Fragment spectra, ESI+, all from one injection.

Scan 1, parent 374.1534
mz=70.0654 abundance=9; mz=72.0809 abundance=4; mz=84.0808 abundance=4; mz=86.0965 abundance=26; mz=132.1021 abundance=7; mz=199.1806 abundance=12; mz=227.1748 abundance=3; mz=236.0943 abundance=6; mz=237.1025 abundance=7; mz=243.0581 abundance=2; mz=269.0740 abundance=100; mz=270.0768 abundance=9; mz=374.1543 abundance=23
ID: Tentative formulas, best first: C19H24N3O3S+ (score 0.75, explains 88%). If right, neutral C19H23N3O3S, [M+H]+. Under C19H24N3O3S+: main product ions: 269.0740 C15H13N2OS+, 237.1025 C15H13N2O+, 132.1021 C6H14NO2+, 86.0965 C5H12N+, 84.0808 C5H10N+, 70.0654 C4H8N+. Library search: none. Observed at 89 s.

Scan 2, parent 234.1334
mz=57.0703 abundance=3; mz=60.0448 abundance=4; mz=72.0445 abundance=8 ion=C3H6NO+; mz=74.0601 abundance=5 ion=C3H8NO+; mz=84.0809 abundance=3; mz=85.0650 abundance=5 ion=C5H9O+; mz=86.0965 abundance=11 ion=C5H12N+; mz=87.0440 abundance=4; mz=88.0393 abundance=9 ion=C3H6NO2+; mz=90.0549 abundance=4 ion=C3H8NO2+; mz=98.0236 abundance=2; mz=103.0753 abundance=4; mz=104.0706 abundance=100 ion=C4H10NO2+; mz=116.0342 abundance=4; mz=124.0756 abundance=5 ion=C7H10NO+; mz=130.0503 abundance=5 ion=C5H8NO3+; mz=142.0862 abundance=3; mz=146.1176 abundance=6 ion=C7H16NO2+ loss of C3H4O3; mz=173.1285 abundance=4; mz=179.1068 abundance=3; mz=184.0972 abundance=8 ion=C9H14NO3+ loss of CH6O2; mz=198.1124 abundance=4; mz=202.1077 abundance=9 ion=C9H16NO4+ loss of CH4O; mz=216.1234 abundance=10 ion=C10H18NO4+ loss of H2O; mz=234.1300 abundance=9
ID: [M+H]+ of C10H19NO5; best candidate, uncertain: Methyl pantothenate, COC(=O)CCNC(=O)C(O)C(C)(C)CO. Class: Carboxylic acids and derivatives. Observed at 90 s.
Chance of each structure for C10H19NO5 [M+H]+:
- Methyl pantothenate, COC(=O)CCNC(=O)C(O)C(C)(C)CO (64%)
- something else (36%)

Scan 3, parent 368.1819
mz=53.9587 abundance=3; mz=56.0500 abundance=8 ion=C3H6N+; mz=58.0655 abundance=3; mz=70.0655 abundance=15 ion=C4H8N+; mz=72.0810 abundance=8 ion=C4H10N+; mz=74.0603 abundance=32 ion=C3H8NO+; mz=82.0654 abundance=4; mz=84.0444 abundance=8 ion=C4H6NO+; mz=84.0810 abundance=15 ion=C5H10N+; mz=86.0965 abundance=16 ion=C5H12N+; mz=110.0115 abundance=3; mz=110.0714 abundance=6 ion=C5H8N3+; mz=112.0756 abundance=18 ion=C6H10NO+; mz=116.0708 abundance=6 ion=C5H10NO2+; mz=120.0807 abundance=41 ion=C8H10N+; mz=121.0032 abundance=3; mz=121.0839 abundance=16; mz=130.0863 abundance=100 ion=C6H12NO2+; mz=136.0766 abundance=5 ion=C8H10NO+; mz=157.0975 abundance=33 ion=C7H13N2O2+; mz=159.0770 abundance=4 ion=C6H11N2O3+; mz=166.0864 abundance=36 ion=C9H12NO2+; mz=175.1077 abundance=75 ion=C7H15N2O3+; mz=185.0927 abundance=4 ion=C8H13N2O3+; mz=203.1028 abundance=59 ion=C8H15N2O4+; mz=204.1073 abundance=4; mz=267.1335 abundance=7 ion=C13H19N2O4+; mz=306.1443 abundance=18 ion=C15H20N3O4+ loss of C2H6O2
ID: [M+H]+ of C17H25N3O6; a weak lead is Thr-Thr-Phe, CC(O)C(N)C(=O)NC(C(=O)NC(Cc1ccccc1)C(=O)O)C(C)O or something close to it. Class: Polypeptides. Observed at 91 s.
Chance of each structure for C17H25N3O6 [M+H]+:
- Thr-Thr-Phe, CC(O)C(N)C(=O)NC(C(=O)NC(Cc1ccccc1)C(=O)O)C(C)O (68%)
- something else (32%)

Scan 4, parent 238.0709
mz=70.0653 abundance=5 ion=C4H8N+; mz=72.0810 abundance=2; mz=79.0544 abundance=5 ion=C6H7+; mz=84.0809 abundance=10; mz=86.0965 abundance=10; mz=89.0596 abundance=7; mz=90.0549 abundance=2; mz=106.0652 abundance=100 ion=C7H8N+; mz=107.0492 abundance=15 ion=C7H7O+; mz=107.0683 abundance=3; mz=120.0809 abundance=30 ion=C8H10N+; mz=121.0840 abundance=5; mz=129.1020 abundance=5; mz=132.0444 abundance=12 ion=C8H6NO+; mz=135.0441 abundance=34 ion=C8H7O2+; mz=152.0709 abundance=6 ion=C8H10NO2+ loss of C3H2O3; mz=161.0596 abundance=2; mz=166.0865 abundance=35 ion=C9H12NO2+ loss of C2O3; mz=167.0896 abundance=7; mz=174.0547 abundance=3; mz=177.1025 abundance=2; mz=178.0863 abundance=3; mz=179.1180 abundance=10; mz=192.0656 abundance=81 ion=C10H10NO3+ loss of CH2O2; mz=193.0690 abundance=3; mz=238.0717 abundance=2 ion=precursor
ID: [M+H]+ of C11H11NO5; best candidate, uncertain: 3-[[carboxy(phenyl)methyl]amino]-3-oxopropanoic acid, O=C(O)CC(=O)NC(C(=O)O)c1ccccc1. Class: Carboxylic acids and derivatives. Observed at 91 s.
Chance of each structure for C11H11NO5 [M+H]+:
- 3-[[carboxy(phenyl)methyl]amino]-3-oxopropanoic acid, O=C(O)CC(=O)NC(C(=O)O)c1ccccc1 (69%)
- something else (31%)

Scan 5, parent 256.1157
mz=69.0704 abundance=3 ion=C5H9+; mz=70.0655 abundance=24 ion=C4H8N+; mz=72.0812 abundance=6 ion=C4H10N+; mz=84.0809 abundance=14 ion=C5H10N+; mz=84.9599 abundance=5; mz=86.0967 abundance=16 ion=C5H12N+; mz=89.0600 abundance=9 ion=C4H9O2+; mz=91.9276 abundance=3; mz=98.0963 abundance=23 ion=C6H12N+; mz=110.0714 abundance=4; mz=116.0709 abundance=4 ion=C5H10NO2+; mz=129.1030 abundance=4; mz=130.0864 abundance=3 ion=C6H12NO2+; mz=133.0856 abundance=4 ion=C6H13O3+; mz=136.0758 abundance=3 ion=C8H10NO+; mz=158.1175 abundance=12 ion=C8H16NO2+ loss of C2H3NaO3; mz=162.0547 abundance=3; mz=165.0546 abundance=6 ion=C9H9O3+ loss of CH10NNaO2; mz=166.0862 abundance=3 ion=C9H12NO2+ loss of CH7NaO3; mz=177.0895 abundance=3 ion=C9H14NaO2+ loss of CH5NO3; mz=181.1705 abundance=3; mz=192.0660 abundance=11; mz=210.0771 abundance=4; mz=227.1757 abundance=33; mz=228.1801 abundance=13; mz=232.9303 abundance=6; mz=239.1499 abundance=3; mz=256.1148 abundance=100 ion=precursor
ID: Best ion formula, uncertain: C10H19NNaO5+. This spectrum alone may not be enough to confirm it. Observed at 91 s.
Chance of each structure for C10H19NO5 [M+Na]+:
- Hopantenic acid, CC(C)(CO)C(O)C(=O)NCCCC(=O)O (18%)
- CC(CNC(=O)C(O)C(C)(C)CO)C(=O)O (5%)
- something else (77%)

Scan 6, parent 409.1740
mz=70.0655 abundance=36 ion=C4H8N+; mz=72.0812 abundance=13 ion=C4H10N+; mz=84.0445 abundance=32 ion=C4H6NO+; mz=84.0808 abundance=24 ion=C5H10N+; mz=86.0963 abundance=27 ion=C5H12N+; mz=88.0392 abundance=9 ion=C3H6NO2+; mz=102.0551 abundance=33 ion=C4H8NO2+; mz=104.0528 abundance=7; mz=110.0716 abundance=7 ion=C5H8N3+; mz=116.0710 abundance=9 ion=C5H10NO2+; mz=118.0862 abundance=13 ion=C5H12NO2+; mz=120.0809 abundance=100 ion=C8H10N+; mz=124.0398 abundance=9 ion=C6H6NO2+; mz=130.0858 abundance=7 ion=C6H12NO2+; mz=136.0758 abundance=46 ion=C8H10NO+; mz=141.0659 abundance=24 ion=C6H9N2O2+; mz=159.0770 abundance=47 ion=C6H11N2O3+; mz=166.0864 abundance=60 ion=C9H12NO2+; mz=177.1028 abundance=39 ion=C10H13N2O+; mz=181.0606 abundance=28 ion=C8H9N2O3+; mz=187.0714 abundance=34 ion=C7H11N2O4+; mz=217.0824 abundance=46 ion=C8H13N2O5+; mz=223.1082 abundance=55 ion=C11H15N2O3+; mz=237.1230 abundance=8 ion=C12H17N2O3+; mz=244.0923 abundance=7 ion=C9H14N3O5+; mz=245.0771 abundance=11 ion=C9H13N2O6+; mz=265.1172 abundance=7 ion=C13H17N2O4+; mz=319.1702 abundance=6
ID: Ion C18H25N4O7+, likely [M+H]+ of C18H24N4O7; structure open. Observed at 92 s.

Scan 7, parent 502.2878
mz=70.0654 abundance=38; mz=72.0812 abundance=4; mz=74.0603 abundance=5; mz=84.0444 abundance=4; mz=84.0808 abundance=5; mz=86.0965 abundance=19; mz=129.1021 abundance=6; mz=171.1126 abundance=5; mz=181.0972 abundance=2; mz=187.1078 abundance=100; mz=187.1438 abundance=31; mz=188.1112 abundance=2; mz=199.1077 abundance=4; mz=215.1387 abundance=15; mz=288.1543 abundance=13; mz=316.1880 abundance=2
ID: Fragments with one fitting formula: 129.1021 C6H13N2O+, 86.0965 C5H12N+, 74.0603 C3H8NO+, 70.0654 C4H8N+. Commonly read as 86.0965 (leucine or isoleucine immonium), 70.0654 (proline immonium), though other structures fit. Formula: undetermined. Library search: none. Observed at 95 s.

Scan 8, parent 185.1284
mz=55.0547 abundance=10 ion=C4H7+; mz=60.0448 abundance=3; mz=83.0856 abundance=26 ion=C6H11+; mz=84.9598 abundance=15; mz=102.9703 abundance=4; mz=105.0699 abundance=2; mz=117.9798 abundance=3; mz=126.0914 abundance=100 ion=C7H12NO+ loss of C2H5NO; mz=127.0946 abundance=5; mz=142.0197 abundance=3; mz=143.9967 abundance=5; mz=151.0248 abundance=6; mz=153.0261 abundance=3; mz=162.0078 abundance=2; mz=162.0312 abundance=4; mz=168.1017 abundance=6 ion=C9H14NO2+ loss of NH3; mz=185.1285 abundance=28 ion=precursor
ID: Ion C9H17N2O2+, likely [M+H]+ of C9H16N2O2; structure open. Observed at 95 s.

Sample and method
Organism: Homo sapiens
Mass spectrometer: Q Exactive
Method: C18 RP UHPLC positive, Q Exactive
Treatment: stored in buffer
Material: stool
Project: Neurogerm Core buffer-stored samples.
Accession: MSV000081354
